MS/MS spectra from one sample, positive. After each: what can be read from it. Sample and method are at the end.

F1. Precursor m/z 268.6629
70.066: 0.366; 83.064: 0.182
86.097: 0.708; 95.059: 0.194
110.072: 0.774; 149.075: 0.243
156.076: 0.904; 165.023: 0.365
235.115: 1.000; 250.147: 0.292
No confident formula. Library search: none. Retention 4.7 min.

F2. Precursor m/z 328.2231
55.058: 0.070; 70.068: 0.325
72.084: 0.489; 86.098: 0.659 C5H12N+
116.071: 0.680 C5H10NO2+; 185.164: 1.000 C10H21N2O+
213.161: 0.242 C11H21N2O2+; 215.137: 0.063
264.063: 0.052; 310.063: 0.038
Best ion formula, uncertain: C16H30N3O4+. This spectrum alone may not be enough to confirm it. Retention 5.0 min.

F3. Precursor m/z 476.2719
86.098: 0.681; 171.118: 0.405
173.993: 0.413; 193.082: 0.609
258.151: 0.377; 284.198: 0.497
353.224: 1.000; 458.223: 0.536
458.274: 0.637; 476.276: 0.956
Best ion formula, uncertain: C20H38N5O8+. A better scan would help confirm this. Retention 4.9 min.

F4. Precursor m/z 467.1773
70.067: 0.371; 120.080: 0.434 C8H10N+
166.083: 0.730 C4H12N3O4+; 172.062: 0.328 C7H10NO4+
182.049: 0.317 C11H6N2O+•; 217.080: 0.690
223.106: 0.583; 245.078: 0.936 C9H13N2O6+
279.132: 1.000 C9H19N4O6+; 467.179: 0.773 C20H27N4O9+ precursor
Best ion formula, uncertain: C20H27N4O9+. Retention 4.6 min.

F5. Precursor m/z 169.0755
65.041: 0.041; 89.038: 0.077 C7H5+ (C4H4N2 lost)
114.047: 0.029; 115.054: 0.470 C9H7+ (C2H2N2 lost)
116.048: 0.026; 140.050: 0.078 C10H6N+ (CH3N lost)
141.058: 0.057 C10H7N+•; 142.065: 0.077 C10H8N+ (HCN lost)
167.062: 0.033; 169.076: 1.000 C11H9N2+ precursor
Likely 5-Carboline, c1ccc2c(c1)[nH]c1ccncc12 or a close isomer (C11H8N2, [M+H]+). Likely class: Indoles and derivatives. Retention 4.8 min.
Chance of each structure for C11H8N2 [M+H]+: Norharman, c1ccc2c(c1)[nH]c1cnccc12, p=0.30 | 5-Carboline, c1ccc2c(c1)[nH]c1ccncc12, p=0.05 | not listed, p=0.65

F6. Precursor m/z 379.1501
132.080: 0.193 C9H10N+; 144.081: 0.198 C10H10N+
154.072: 0.152 C4H12NO5+; 156.081: 1.000 C11H10N+
172.074: 0.141; 174.092: 0.231 C11H12NO+
188.068: 0.177; 230.080: 0.401 C10H14O6+•
247.113: 0.472; 379.152: 0.189 C18H23N2O7+ precursor
Best ion formula, uncertain: C18H23N2O7+. Retention 4.7 min.

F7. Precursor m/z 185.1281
56.054: 0.142; 69.071: 0.450 C5H9+
72.045: 0.168 C3H6NO+; 86.097: 1.000 C5H12N+ (C4H5NO2 lost)
113.035: 0.141 C4H5N2O2+ (C5H12 lost); 140.104: 0.178
143.029: 0.196; 143.069: 0.153
169.074: 0.224; 183.093: 0.245
Ion C9H17N2O2+, likely [M+H]+ of C9H16N2O2; structure open. Likely class: Carboxylic acids and derivatives. Retention 4.9 min.

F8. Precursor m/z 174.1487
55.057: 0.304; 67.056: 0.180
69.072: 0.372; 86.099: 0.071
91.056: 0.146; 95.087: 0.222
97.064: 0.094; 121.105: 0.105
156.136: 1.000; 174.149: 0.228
Best ion formula, uncertain: C9H20NO2+. This spectrum alone may not be enough to confirm it. Some main peaks are unassigned, so the spectrum may be mixed. Retention 4.7 min.

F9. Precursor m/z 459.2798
70.069: 0.104; 72.081: 0.362 C4H10N+
86.096: 0.301 C5H12N+; 148.056: 0.210
185.164: 0.471 C10H21N2O+; 213.160: 0.466 C11H21N2O2+
229.148: 0.131 C15H19NO+•; 247.127: 1.000
312.229: 0.096 C16H30N3O3+; 459.285: 0.267 C21H39N4O7+ precursor
Ion C21H39N4O7+, likely [M+H]+ of C21H38N4O7; structure open. Likely class: Polypeptides. Retention 4.7 min.

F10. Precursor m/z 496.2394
136.076: 0.407 C8H10NO+; 165.052: 0.299 C4H9N2O5+
173.125: 0.824; 173.134: 0.393 C13H17+
182.080: 0.804; 283.152: 0.391 C10H23N2O7+
296.124: 1.000 C13H18N3O5+; 297.112: 0.515
412.183: 0.404 C17H26N5O7+ (C5H8O lost); 478.159: 0.363
Best ion formula, uncertain: C22H34N5O8+. Retention 4.7 min.

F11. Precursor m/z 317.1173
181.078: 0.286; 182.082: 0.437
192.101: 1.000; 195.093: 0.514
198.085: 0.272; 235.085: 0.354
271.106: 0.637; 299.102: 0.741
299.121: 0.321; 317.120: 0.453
No confident formula. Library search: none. Retention 4.9 min.

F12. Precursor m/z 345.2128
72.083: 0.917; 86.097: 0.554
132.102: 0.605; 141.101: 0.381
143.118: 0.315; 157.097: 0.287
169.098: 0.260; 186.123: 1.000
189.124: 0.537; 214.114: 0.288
Small ions: 86.097 C5H12N+. No confident formula. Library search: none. Retention 4.8 min.

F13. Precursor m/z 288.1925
69.072: 0.191; 72.082: 0.204 C4H10N+
86.097: 1.000 C5H12N+; 118.085: 0.098
129.102: 0.180 C6H13N2O+; 143.116: 0.026
157.096: 0.029; 171.113: 0.108 C8H15N2O2+
175.107: 0.203; 288.192: 0.028 C13H26N3O4+ precursor
Ion C13H26N3O4+, likely [M+H]+ of C13H25N3O4; structure open. A better scan would help confirm this. Retention 5.0 min.

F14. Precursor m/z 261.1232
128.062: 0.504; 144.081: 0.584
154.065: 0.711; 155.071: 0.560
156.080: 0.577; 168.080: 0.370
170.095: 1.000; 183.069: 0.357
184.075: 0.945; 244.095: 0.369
Small ions: 144.081 C10H10N+. No confident formula. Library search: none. Retention 5.0 min.

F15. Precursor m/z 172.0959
55.057: 0.474; 71.928: 0.120
72.081: 1.000 C4H10N+; 81.066: 0.043
126.088: 0.159; 157.090: 0.059
Ion C8H14NO3+, likely [M+H]+ of C8H13NO3; structure open. A better scan would help confirm this. Retention 4.6 min.

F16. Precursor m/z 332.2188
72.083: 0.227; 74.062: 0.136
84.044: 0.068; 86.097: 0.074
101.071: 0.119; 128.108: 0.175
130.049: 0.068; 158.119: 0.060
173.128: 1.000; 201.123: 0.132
Composition C15H30N3O5+; not identified further. Retention 5.0 min.

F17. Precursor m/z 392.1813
70.068: 0.305; 116.073: 0.204
120.081: 1.000 C8H10N+; 149.024: 0.195 C8H5O3+
150.027: 0.117; 227.104: 0.142 C10H15N2O4+
245.116: 0.458 C13H15N3O2+•; 249.122: 0.623
277.121: 0.246 C14H17N2O4+; 392.178: 0.216 C19H26N3O6+ precursor
Likely Phe-Glu-Pro, NC(Cc1ccccc1)C(=O)NC(CCC(=O)O)C(=O)N1CCCC1C(=O)O or a close isomer (C19H25N3O6, [M+H]+). Likely class: Carboxylic acids and derivatives. Retention 4.6 min.
Chance of each structure for C19H25N3O6 [M+H]+: Phe-Glu-Pro, NC(Cc1ccccc1)C(=O)NC(CCC(=O)O)C(=O)N1CCCC1C(=O)O, p=0.72 | not listed, p=0.28

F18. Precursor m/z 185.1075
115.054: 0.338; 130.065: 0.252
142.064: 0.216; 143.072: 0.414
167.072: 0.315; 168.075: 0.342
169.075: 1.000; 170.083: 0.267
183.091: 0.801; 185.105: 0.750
Small ions: 130.065 C9H8N+, 115.054 C9H7+. No confident formula. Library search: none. Retention 4.6 min.

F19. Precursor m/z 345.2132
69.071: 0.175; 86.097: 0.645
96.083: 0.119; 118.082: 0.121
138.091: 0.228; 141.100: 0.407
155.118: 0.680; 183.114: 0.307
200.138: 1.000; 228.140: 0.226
Best ion formula, uncertain: C15H29N4O5+. This spectrum alone may not be enough to confirm it. Retention 4.6 min.

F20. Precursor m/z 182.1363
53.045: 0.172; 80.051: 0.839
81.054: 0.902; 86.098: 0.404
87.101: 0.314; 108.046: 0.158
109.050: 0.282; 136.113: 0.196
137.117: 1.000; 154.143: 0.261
Composition C10H17N2O+; not identified further. The selected precursor is its M+1 isotope peak. Retention 4.8 min.

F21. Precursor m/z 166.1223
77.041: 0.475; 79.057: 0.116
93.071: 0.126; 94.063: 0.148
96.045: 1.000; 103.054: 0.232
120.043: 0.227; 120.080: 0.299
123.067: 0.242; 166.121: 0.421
Composition C10H16NO+; not identified further. A better scan would help confirm this. Retention 4.7 min.

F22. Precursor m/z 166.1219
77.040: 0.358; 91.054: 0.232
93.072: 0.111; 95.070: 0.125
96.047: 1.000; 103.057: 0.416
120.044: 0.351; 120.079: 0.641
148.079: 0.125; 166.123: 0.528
Composition C10H16NO+; not identified further. A better scan would help confirm this. Some main peaks are unassigned, so the spectrum may be mixed. Retention 4.7 min.

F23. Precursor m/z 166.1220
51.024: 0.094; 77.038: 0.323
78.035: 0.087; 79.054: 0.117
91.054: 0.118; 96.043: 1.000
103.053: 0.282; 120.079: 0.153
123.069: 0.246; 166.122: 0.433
Best ion formula, uncertain: C10H16NO+. A better scan would help confirm this. Retention 4.7 min.

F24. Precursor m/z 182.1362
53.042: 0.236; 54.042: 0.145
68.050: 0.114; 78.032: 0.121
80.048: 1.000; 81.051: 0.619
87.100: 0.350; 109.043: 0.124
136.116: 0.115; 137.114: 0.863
Composition C10H17N2O+; not identified further. The selected precursor is its M+1 isotope peak. Retention 4.7 min.

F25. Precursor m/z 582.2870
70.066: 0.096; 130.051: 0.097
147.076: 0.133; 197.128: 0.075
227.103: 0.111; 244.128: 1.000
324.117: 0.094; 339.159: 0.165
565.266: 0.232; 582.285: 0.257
Small ions: 147.076 C5H11N2O3+, 70.066 C4H8N+. No confident formula. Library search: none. Retention 4.7 min.

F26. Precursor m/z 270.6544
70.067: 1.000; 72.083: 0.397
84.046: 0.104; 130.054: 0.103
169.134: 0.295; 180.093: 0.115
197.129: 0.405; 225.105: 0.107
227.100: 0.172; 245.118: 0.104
No confident formula. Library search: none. Retention 5.0 min.

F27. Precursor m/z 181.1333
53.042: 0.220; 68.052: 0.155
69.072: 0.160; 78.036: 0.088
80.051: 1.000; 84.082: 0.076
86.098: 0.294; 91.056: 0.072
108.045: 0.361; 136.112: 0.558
Losses from the precursor: CH3NO to 136.112. Small ions: 136.112 C9H14N+, 108.045 C6H6NO+, 91.056 C7H7+. No confident formula. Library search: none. Retention 4.8 min.

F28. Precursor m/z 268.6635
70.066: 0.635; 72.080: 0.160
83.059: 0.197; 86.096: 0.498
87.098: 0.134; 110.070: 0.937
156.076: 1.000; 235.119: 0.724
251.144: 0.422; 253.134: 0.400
No confident formula. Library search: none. Retention 4.7 min.

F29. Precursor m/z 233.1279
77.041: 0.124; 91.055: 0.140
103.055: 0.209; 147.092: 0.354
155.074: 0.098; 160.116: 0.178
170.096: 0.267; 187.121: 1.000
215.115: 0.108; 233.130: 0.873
Best ion formula, uncertain: C13H17N2O2+. This spectrum alone may not be enough to confirm it. Retention 4.9 min.

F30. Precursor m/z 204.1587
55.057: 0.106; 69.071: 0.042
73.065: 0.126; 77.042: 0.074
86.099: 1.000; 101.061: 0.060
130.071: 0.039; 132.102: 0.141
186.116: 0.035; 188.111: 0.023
Best ion formula, uncertain: C10H22NO3+. A better scan would help confirm this. Some main peaks are unassigned, so the spectrum may be mixed. Retention 5.0 min.

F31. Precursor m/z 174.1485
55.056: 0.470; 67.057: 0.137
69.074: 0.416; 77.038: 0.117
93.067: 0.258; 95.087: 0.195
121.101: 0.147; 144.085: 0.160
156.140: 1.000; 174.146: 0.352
Best ion formula, uncertain: C9H20NO2+. This spectrum alone may not be enough to confirm it. Retention 4.7 min.

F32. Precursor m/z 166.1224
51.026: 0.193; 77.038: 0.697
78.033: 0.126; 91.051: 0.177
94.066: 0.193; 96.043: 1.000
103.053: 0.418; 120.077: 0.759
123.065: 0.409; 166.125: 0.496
Composition C10H16NO+; not identified further. A better scan would help confirm this. Some main peaks are unassigned, so the spectrum may be mixed. Retention 4.6 min.

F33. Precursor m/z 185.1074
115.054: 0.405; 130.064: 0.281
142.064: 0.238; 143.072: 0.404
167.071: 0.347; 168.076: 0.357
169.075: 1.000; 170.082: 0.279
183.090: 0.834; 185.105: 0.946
Small ions: 143.072 C7H11O3+. No confident formula. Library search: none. Retention 4.6 min.

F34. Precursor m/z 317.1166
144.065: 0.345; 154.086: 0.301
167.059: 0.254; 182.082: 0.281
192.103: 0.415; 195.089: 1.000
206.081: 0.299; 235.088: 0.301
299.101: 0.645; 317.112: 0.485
No confident formula. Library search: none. Retention 4.9 min.

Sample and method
Source given for the study: vinegar
Acquired on: Agilent 5977B,  TripleTOF5600
Material: commercial vinegar
Project: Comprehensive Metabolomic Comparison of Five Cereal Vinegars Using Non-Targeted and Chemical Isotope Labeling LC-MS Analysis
Keywords: GC-MS, LC-MS
